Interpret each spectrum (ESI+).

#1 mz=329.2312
mass 149.060 | i 100 | label C9H9O2+ (loss of C9H24O3)
mass 211.132 | i 39 | label C12H19O3+ (loss of C6H14O2)
mass 293.211 | i 38 | label C18H29O3+ (loss of 2 H2O)
mass 193.122 | i 38
mass 105.034 | i 35 | label C7H5O+
mass 139.113 | i 20 | label C9H15O+ (loss of C9H18O4)
mass 175.111 | i 20 | label C12H15O+ (loss of C6H18O4)
mass 107.087 | i 17 | label C8H11+
mass 147.116 | i 16 | label C11H15+ (loss of C7H18O5)
mass 109.101 | i 15 | label C8H13+
mass 95.086 | i 15 | label C7H11+
mass 125.097 | i 14 | label C8H13O+
mass 83.087 | i 14 | label C6H11+
mass 121.101 | i 14 | label C9H13+
mass 157.122 | i 13 | label C9H17O2+ (loss of C9H16O3)
mass 131.085 | i 13 | label C10H11+ (loss of C8H22O5)
mass 133.102 | i 12 | label C10H13+ (loss of C8H20O5)
mass 165.126 | i 12
mass 105.071 | i 11 | label C8H9+
mass 81.034 | i 11 | label C5H5O+
mass 95.050 | i 11 | label C6H7O+
mass 149.096 | i 10 | label C10H13O+ (loss of C8H20O4)
Interpretation: A weak lead: FA 18:2;O3, C18H32O5, [M+H]+. RT = 5.0 min

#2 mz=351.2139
mass 351.214 | i 100
mass 121.029 | i 24 | label C7H5O2+
mass 349.200 | i 16
mass 165.054 | i 15 | label C9H9O3+ (loss of C11H22O2)
mass 149.059 | i 13 | label C9H9O2+
mass 166.057 | i 8
mass 149.097 | i 7 | label C10H13O+
mass 150.064 | i 7
mass 122.033 | i 6
mass 109.102 | i 5 | label C8H13+
mass 105.033 | i 5 | label C7H5O+
mass 179.004 | i 4
mass 106.038 | i 4
mass 165.091 | i 4 | label C10H13O2+ (loss of C10H18O3)
mass 137.095 | i 4
mass 145.100 | i 4
mass 215.019 | i 4
mass 107.048 | i 3 | label C7H7O+
mass 123.080 | i 3 | label C8H11O+
mass 135.041 | i 3
mass 149.132 | i 3 | label C11H17+
mass 227.052 | i 3
Interpretation: Ion formula probably C20H31O5+. A better scan would help confirm this. RT = 5.1 min

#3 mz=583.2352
mass 583.237 | i 100 | label precursor
mass 523.214 | i 77 | label C24H36NaO11+ (loss of C2H4O2)
mass 463.194 | i 49
mass 403.174 | i 33 | label C20H28NaO7+ (loss of C6H12O6)
mass 581.366 | i 30
mass 580.354 | i 26
mass 524.214 | i 25
mass 201.127 | i 18
mass 267.154 | i 16
mass 143.085 | i 15
mass 581.316 | i 11
mass 159.116 | i 11
mass 464.198 | i 11
mass 321.166 | i 10 | label C16H26NaO5+
mass 343.153 | i 9 | label C18H24NaO5+
mass 404.176 | i 9
mass 95.049 | i 8 | label C6H7O+
mass 117.072 | i 7 | label C9H9+
mass 261.148 | i 7
mass 183.114 | i 7
mass 125.096 | i 6 | label C8H13O+
mass 581.259 | i 6
Interpretation: Ion formula probably C26H40NaO13+. RT = 5.2 min

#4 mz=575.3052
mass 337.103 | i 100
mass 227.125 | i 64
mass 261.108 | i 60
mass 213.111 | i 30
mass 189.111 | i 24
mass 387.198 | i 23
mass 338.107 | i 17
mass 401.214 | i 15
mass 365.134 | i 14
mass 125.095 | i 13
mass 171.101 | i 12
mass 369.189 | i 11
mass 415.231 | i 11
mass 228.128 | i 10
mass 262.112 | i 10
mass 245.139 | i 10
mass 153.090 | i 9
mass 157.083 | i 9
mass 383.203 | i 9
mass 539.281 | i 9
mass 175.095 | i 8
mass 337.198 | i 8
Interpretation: Ion formula probably C28H47O12+. A better scan would help confirm this. Some main peaks are unassigned, so the spectrum may be mixed. RT = 5.5 min

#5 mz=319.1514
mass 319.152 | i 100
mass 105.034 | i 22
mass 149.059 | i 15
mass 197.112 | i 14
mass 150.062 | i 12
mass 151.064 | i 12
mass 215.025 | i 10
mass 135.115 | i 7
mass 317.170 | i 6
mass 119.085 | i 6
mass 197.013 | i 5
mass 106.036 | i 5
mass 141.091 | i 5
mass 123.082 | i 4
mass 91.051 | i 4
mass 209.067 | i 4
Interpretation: Ion C16H24NaO5+, likely [M+Na]+ of C16H24O5; structure open. RT = 5.1 min

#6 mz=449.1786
mass 449.178 | i 100 | label precursor
mass 333.095 | i 27 | label C15H18NaO7+ (loss of C6H12O2)
mass 241.141 | i 10 | label C11H22NaO4+
mass 447.237 | i 9
mass 245.139 | i 9
mass 447.277 | i 8
mass 227.127 | i 8
mass 259.156 | i 8 | label C13H23O5+ (loss of C8H7NaO4)
mass 203.127 | i 8 | label C10H19O4+
mass 139.112 | i 6 | label C9H15O+
mass 125.095 | i 6
mass 334.097 | i 4
mass 121.100 | i 4
mass 149.058 | i 4 | label C7H10NaO2+
mass 351.215 | i 4
mass 189.111 | i 3 | label C9H17O4+
mass 233.084 | i 3 | label C13H13O4+
mass 429.250 | i 3
mass 261.106 | i 3
mass 149.095 | i 3 | label C8H14NaO+
mass 193.119 | i 3 | label C10H18NaO2+
mass 107.086 | i 2 | label C8H11+
Interpretation: Ion formula probably C21H30NaO9+. A better scan would help confirm this. RT = 5.1 min

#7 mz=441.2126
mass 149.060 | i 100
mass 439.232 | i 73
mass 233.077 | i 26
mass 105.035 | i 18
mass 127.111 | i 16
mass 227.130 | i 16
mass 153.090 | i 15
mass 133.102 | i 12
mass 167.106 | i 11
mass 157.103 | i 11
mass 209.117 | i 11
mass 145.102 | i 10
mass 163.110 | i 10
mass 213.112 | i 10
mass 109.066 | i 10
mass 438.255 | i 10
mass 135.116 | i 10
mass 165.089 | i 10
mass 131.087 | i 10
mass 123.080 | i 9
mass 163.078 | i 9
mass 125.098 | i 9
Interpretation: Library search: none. Formula: undetermined. Fragments with one fitting formula: 125.098 C8H13O+. RT = 5.1 min

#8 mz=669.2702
mass 669.270 | i 100
mass 609.251 | i 55 | label C28H42NaO13+ (loss of C2H4O2)
mass 549.228 | i 36 | label C26H38NaO11+ (loss of C4H8O4)
mass 610.252 | i 19
mass 489.208 | i 17 | label C24H34NaO9+ (loss of C6H12O6)
mass 227.140 | i 12 | label C14H20NaO+
mass 550.233 | i 11
mass 371.208 | i 10
mass 287.163 | i 9
mass 429.187 | i 8 | label C22H30NaO7+
mass 353.196 | i 8
mass 169.101 | i 7
mass 351.209 | i 6
mass 490.212 | i 5
mass 369.172 | i 5 | label C20H26NaO5+
mass 667.350 | i 5
mass 353.224 | i 5
mass 611.259 | i 5
mass 372.215 | i 4
mass 209.133 | i 4
mass 245.150 | i 4 | label C14H22NaO2+
mass 352.214 | i 3
Interpretation: Ion C30H46NaO15+, likely [M+Na]+ of C30H46O15; structure open. A better scan would help confirm this. RT = 5.4 min

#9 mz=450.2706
mass 227.128 | i 100 | label C12H19O4+
mass 245.139 | i 62 | label C12H21O5+
mass 125.096 | i 51 | label C8H13O+
mass 189.111 | i 45 | label C9H17O4+
mass 447.237 | i 32
mass 171.101 | i 32 | label C9H15O3+
mass 415.233 | i 30 | label C21H35O8+ (loss of H2O + NH3)
mass 447.268 | i 23
mass 397.225 | i 15 | label C21H33O7+ (loss of 2 H2O + NH3)
mass 97.102 | i 14 | label C7H13+
mass 191.108 | i 12 | label C12H15O2+
mass 193.122 | i 12 | label C12H17O2+
mass 307.149 | i 11
mass 249.147 | i 10
mass 123.080 | i 9 | label C8H11O+
mass 448.235 | i 9
mass 107.087 | i 9 | label C8H11+
mass 309.165 | i 8
mass 83.089 | i 8
mass 448.281 | i 8
mass 135.080 | i 8 | label C9H11O+
mass 228.131 | i 8
Interpretation: Ion formula probably C21H40NO9+. RT = 4.9 min

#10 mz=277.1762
mass 277.176 | i 100 | label precursor
mass 275.276 | i 46
mass 81.071 | i 14 | label C6H9+ (loss of C9H17NaO3)
mass 95.086 | i 11 | label C7H11+ (loss of C8H15NaO3)
mass 107.086 | i 11 | label C8H11+ (loss of C7H15NaO3)
mass 93.071 | i 8 | label C7H9+ (loss of C8H17NaO3)
mass 119.086 | i 6 | label C9H11+ (loss of C6H15NaO3)
mass 151.111 | i 6
mass 67.057 | i 5
mass 105.071 | i 5 | label C8H9+ (loss of C7H17NaO3)
mass 163.112 | i 5 | label C11H15O+ (loss of C4H11NaO2)
mass 274.277 | i 5
mass 133.100 | i 5
mass 167.105 | i 5 | label C8H16NaO2+ (loss of C7H10O)
mass 79.054 | i 5 | label C6H7+ (loss of C9H19NaO3)
mass 149.096 | i 4
mass 135.115 | i 4
mass 256.264 | i 4
Interpretation: Composition C15H26NaO3+; not identified further. A better scan would help confirm this. RT = 5.3 min

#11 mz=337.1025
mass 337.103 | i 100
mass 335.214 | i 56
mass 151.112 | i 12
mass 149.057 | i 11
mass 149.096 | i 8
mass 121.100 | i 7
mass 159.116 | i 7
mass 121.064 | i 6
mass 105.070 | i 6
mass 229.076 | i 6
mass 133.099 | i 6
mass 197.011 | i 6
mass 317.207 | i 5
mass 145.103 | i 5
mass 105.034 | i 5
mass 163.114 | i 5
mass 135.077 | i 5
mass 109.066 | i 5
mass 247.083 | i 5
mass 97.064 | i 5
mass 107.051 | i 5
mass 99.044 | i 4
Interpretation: Ion formula probably C18H18NaO5+. A better scan would help confirm this. RT = 5.5 min

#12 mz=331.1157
mass 149.060 | i 100 | label C9H9O2+ (loss of C7H11NaO4)
mass 105.034 | i 24 | label C7H5O+
mass 150.064 | i 11
mass 331.116 | i 9 | label precursor
mass 141.092 | i 3
mass 123.081 | i 3
mass 95.048 | i 3
mass 97.068 | i 3
mass 106.038 | i 3
mass 177.091 | i 2
mass 121.100 | i 2
mass 215.023 | i 2
mass 95.087 | i 2
mass 107.085 | i 2
Interpretation: Ion C16H20NaO6+, likely [M+Na]+ of C16H20O6; structure open. RT = 4.8 min.
Ranked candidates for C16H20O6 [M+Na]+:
2-[2-(2-prop-2-enoyloxyethoxy)ethoxy]ethyl benzoate, C=CC(=O)OCCOCCOCCOC(=O)c1ccccc1 0.09
CCOC(=O)CC1(C2(c3ccccc3)OCCO2)OCCO1 0.08
not listed 0.83

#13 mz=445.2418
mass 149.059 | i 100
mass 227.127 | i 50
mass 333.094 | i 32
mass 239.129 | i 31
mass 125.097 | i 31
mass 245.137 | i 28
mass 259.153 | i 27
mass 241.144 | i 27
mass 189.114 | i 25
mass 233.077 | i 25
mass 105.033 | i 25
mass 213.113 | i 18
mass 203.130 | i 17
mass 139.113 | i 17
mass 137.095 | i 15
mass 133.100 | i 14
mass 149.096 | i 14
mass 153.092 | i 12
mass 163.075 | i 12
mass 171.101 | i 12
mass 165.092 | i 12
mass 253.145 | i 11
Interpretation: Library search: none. Formula: undetermined. RT = 5.0 min

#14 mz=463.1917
mass 463.193 | i 100 | label precursor
mass 243.082 | i 13
mass 347.107 | i 12
mass 461.251 | i 10
mass 125.095 | i 5
mass 227.122 | i 4
mass 149.057 | i 4 | label C7H10NaO2+
mass 348.114 | i 4
mass 244.087 | i 4
mass 341.151 | i 3
mass 443.267 | i 3
mass 255.157 | i 3 | label C12H24NaO4+
mass 93.071 | i 2 | label C7H9+
mass 273.170 | i 2
mass 261.109 | i 2 | label C13H18NaO4+
mass 233.076 | i 2
mass 171.102 | i 2
mass 135.116 | i 2
mass 245.132 | i 2
mass 107.087 | i 2 | label C8H11+
mass 460.335 | i 2
mass 209.119 | i 2 | label C12H17O3+
Interpretation: Ion formula probably C22H32NaO9+. A better scan would help confirm this. RT = 5.4 min

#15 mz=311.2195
mass 149.059 | i 100 | label C9H9O2+ (loss of C9H22O2)
mass 105.033 | i 45 | label C7H5O+
mass 119.048 | i 21 | label C8H7O+ (loss of C10H24O3)
mass 107.086 | i 8 | label C8H11+
mass 93.069 | i 8 | label C7H9+
mass 147.043 | i 8 | label C9H7O2+ (loss of C9H24O2)
mass 275.199 | i 8 | label C18H27O2+ (loss of 2 H2O)
mass 131.085 | i 7 | label C10H11+ (loss of C8H20O4)
mass 109.099 | i 7
mass 125.059 | i 6 | label C7H9O2+ (loss of C11H22O2)
mass 95.086 | i 6 | label C7H11+
mass 135.080 | i 6 | label C9H11O+ (loss of C9H20O3)
mass 209.113 | i 5
mass 142.077 | i 5
mass 149.096 | i 5 | label C10H13O+ (loss of C8H18O3)
mass 157.098 | i 5
mass 135.115 | i 5
mass 123.082 | i 5 | label C8H11O+ (loss of C10H20O3)
mass 147.115 | i 5
mass 215.020 | i 5
mass 119.086 | i 5 | label C9H11+ (loss of C9H20O4)
mass 95.049 | i 5 | label C6H7O+
Interpretation: Composition C18H31O4+; not identified further. A better scan would help confirm this. RT = 5.5 min

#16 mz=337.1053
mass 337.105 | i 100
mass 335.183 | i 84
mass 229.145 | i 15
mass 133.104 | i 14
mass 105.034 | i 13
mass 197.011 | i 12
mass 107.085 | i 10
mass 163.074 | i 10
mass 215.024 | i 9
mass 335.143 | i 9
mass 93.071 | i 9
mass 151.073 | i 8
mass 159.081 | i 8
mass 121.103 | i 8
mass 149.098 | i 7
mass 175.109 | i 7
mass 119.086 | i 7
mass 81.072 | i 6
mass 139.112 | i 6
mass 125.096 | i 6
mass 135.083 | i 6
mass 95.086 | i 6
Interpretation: Ion formula probably C18H18NaO5+. A better scan would help confirm this. RT = 4.9 min

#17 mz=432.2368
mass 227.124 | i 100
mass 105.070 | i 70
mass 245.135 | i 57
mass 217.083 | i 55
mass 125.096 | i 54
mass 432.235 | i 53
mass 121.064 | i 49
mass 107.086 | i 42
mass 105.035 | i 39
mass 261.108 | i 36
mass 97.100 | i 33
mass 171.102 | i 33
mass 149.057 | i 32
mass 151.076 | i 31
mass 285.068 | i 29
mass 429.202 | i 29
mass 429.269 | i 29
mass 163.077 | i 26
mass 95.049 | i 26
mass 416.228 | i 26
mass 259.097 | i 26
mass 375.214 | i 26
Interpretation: Composition C24H34NO6+; not identified further. A better scan would help confirm this. RT = 5.4 min

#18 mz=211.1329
mass 105.034 | i 100 | label C7H5O+ (loss of C5H14O2)
mass 149.059 | i 40 | label C9H9O2+ (loss of C3H10O)
mass 95.050 | i 14 | label C6H7O+ (loss of C6H12O2)
mass 91.055 | i 12 | label C7H7+ (loss of C5H12O3)
mass 77.040 | i 8 | label C6H5+ (loss of C6H14O3)
mass 81.071 | i 7 | label C6H9+ (loss of C6H10O3)
mass 79.055 | i 5 | label C6H7+ (loss of C6H12O3)
mass 83.051 | i 4 | label C5H7O+ (loss of C7H12O2)
mass 93.070 | i 4 | label C7H9+ (loss of C5H10O3)
mass 95.086 | i 4 | label C7H11+ (loss of C5H8O3)
mass 106.036 | i 4
mass 105.070 | i 4
mass 107.085 | i 3
mass 81.037 | i 3
mass 109.066 | i 3
mass 150.063 | i 3
mass 119.087 | i 3
Interpretation: Ion C12H19O3+, likely [M+H]+ of C12H18O3; structure open. RT = 5.0 min

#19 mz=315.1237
mass 149.060 | i 100 | label C9H9O2+ (loss of C9H10O3)
mass 105.034 | i 38 | label C7H5O+
mass 209.059 | i 16 | label C14H9O2+ (loss of C4H10O3)
mass 150.064 | i 8
mass 253.086 | i 4 | label C16H13O3+ (loss of C2H6O2)
mass 153.070 | i 4
mass 210.064 | i 3
mass 106.036 | i 2
Interpretation: [M+H]+ of C18H18O5; best candidate, uncertain: Diethylene glycol dibenzoate, O=C(OCCOCCOC(=O)c1ccccc1)c1ccccc1. Class: Benzene and substituted derivatives. RT = 4.9 min.
Ranked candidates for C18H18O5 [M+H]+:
Diethylene glycol dibenzoate, O=C(OCCOCCOC(=O)c1ccccc1)c1ccccc1 0.52
O=C(OCCOCCO)c1ccc(C(=O)c2ccccc2)cc1 (in silico) 0.08
not listed 0.40

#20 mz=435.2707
mass 435.270 | i 100 | label precursor
mass 433.253 | i 16
mass 433.222 | i 7
mass 227.128 | i 5
mass 335.179 | i 4
mass 189.112 | i 4 | label C9H17O4+
mass 245.137 | i 3
mass 319.187 | i 3 | label C17H28NaO4+ (loss of C6H12O2)
mass 125.095 | i 3
mass 135.081 | i 2 | label C9H11O+
mass 229.144 | i 2
mass 417.262 | i 2 | label C23H38NaO5+ (loss of H2O)
mass 105.035 | i 2 | label C7H5O+
mass 399.237 | i 2
mass 249.144 | i 2 | label C13H22NaO3+ (loss of C10H18O3)
mass 107.087 | i 2 | label C8H11+
mass 211.094 | i 2 | label C9H16NaO4+
mass 263.082 | i 2
mass 377.230 | i 2
mass 109.101 | i 1 | label C8H13+
mass 81.071 | i 1 | label C6H9+
mass 111.080 | i 1
Interpretation: Ion formula probably C23H40NaO6+. This ion alone may not settle the call. RT = 5.2 min

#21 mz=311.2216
mass 149.060 | i 100 | label C9H9O2+ (loss of C9H22O2)
mass 105.034 | i 47 | label C7H5O+
mass 293.211 | i 13 | label C18H29O3+ (loss of H2O)
mass 151.112 | i 12 | label C10H15O+ (loss of C8H16O3)
mass 125.095 | i 11 | label C8H13O+ (loss of C10H18O3)
mass 209.115 | i 11
mass 193.124 | i 10 | label C12H17O2+ (loss of C6H14O2)
mass 95.050 | i 10 | label C6H7O+
mass 123.082 | i 10 | label C8H11O+ (loss of C10H20O3)
mass 95.086 | i 10 | label C7H11+
mass 133.103 | i 10 | label C10H13+ (loss of C8H18O4)
mass 165.090 | i 9 | label C10H13O2+ (loss of C8H18O2)
mass 121.103 | i 9 | label C9H13+ (loss of C9H18O4)
mass 163.112 | i 9 | label C11H15O+ (loss of C7H16O3)
mass 107.087 | i 8 | label C8H11+
mass 125.060 | i 8 | label C7H9O2+ (loss of C11H22O2)
mass 109.102 | i 8 | label C8H13+
mass 149.098 | i 8 | label C10H13O+ (loss of C8H18O3)
mass 97.102 | i 8 | label C7H13+
mass 121.065 | i 8 | label C8H9O+ (loss of C10H22O3)
mass 155.106 | i 7 | label C9H15O2+ (loss of C9H16O2)
mass 97.066 | i 7 | label C6H9O+
Interpretation: Ion C18H31O4+, likely [M+H]+ of C18H30O4; structure open. RT = 5.0 min

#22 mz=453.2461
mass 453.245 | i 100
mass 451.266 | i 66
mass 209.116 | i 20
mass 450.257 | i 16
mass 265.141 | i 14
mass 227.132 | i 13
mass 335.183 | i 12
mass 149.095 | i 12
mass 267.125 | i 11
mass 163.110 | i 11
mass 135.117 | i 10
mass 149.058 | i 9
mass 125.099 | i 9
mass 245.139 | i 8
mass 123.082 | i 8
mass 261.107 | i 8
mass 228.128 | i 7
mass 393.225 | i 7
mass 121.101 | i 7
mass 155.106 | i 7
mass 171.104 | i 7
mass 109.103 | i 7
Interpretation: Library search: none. Formula: undetermined. Losses from the precursor: C2H4O2 to 393.225. Fragments with one fitting formula: 109.103 C8H13+. RT = 5.2 min

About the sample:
Source: Homo sapiens
Mass spectrometer: maXis
Preparation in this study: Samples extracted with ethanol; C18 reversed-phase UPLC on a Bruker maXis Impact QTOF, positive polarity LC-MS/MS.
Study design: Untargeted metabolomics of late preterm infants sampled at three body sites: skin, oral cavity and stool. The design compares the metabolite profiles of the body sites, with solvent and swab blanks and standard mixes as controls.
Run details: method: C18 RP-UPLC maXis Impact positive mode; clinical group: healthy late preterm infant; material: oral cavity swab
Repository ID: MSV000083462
